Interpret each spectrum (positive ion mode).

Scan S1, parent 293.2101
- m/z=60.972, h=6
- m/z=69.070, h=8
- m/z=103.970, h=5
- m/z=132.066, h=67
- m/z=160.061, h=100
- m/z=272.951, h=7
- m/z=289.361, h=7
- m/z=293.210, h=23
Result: Small ions: 69.070 C5H9+. RT = 305 s

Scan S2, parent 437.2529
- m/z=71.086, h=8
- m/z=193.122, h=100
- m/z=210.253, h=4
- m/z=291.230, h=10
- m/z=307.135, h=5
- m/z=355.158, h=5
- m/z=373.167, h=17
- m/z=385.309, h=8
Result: Small ions: 71.086 C5H11+. Candidate ion formulas, none certain: C24H37O7+, score 0.43. RT = 377 s

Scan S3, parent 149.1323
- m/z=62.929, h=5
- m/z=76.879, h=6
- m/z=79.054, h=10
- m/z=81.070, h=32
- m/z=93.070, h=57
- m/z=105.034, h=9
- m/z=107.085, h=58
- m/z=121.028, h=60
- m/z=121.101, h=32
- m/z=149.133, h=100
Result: The ion is C11H17+. Confidence 1.00. RT = 435 s.
Peak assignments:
79.054 = C6H7+
81.070 = C6H9+
93.070 = C7H9+
107.085 = C8H11+
121.101 = C9H13+
149.133 = precursor

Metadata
Organism or sample type: Homo sapiens
Mass spectrometer: Q Exactive
Preparation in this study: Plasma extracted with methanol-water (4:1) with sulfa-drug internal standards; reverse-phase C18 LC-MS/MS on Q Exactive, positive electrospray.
Sample metadata: extract: methanol-water (4:1); sampling clock time: 5:20; time: Visit1; clinical group: sleep deprivation; material: blood plasma; method: C18 positive mode Q Exactive
Study: ONR Primary - Human-Plasma
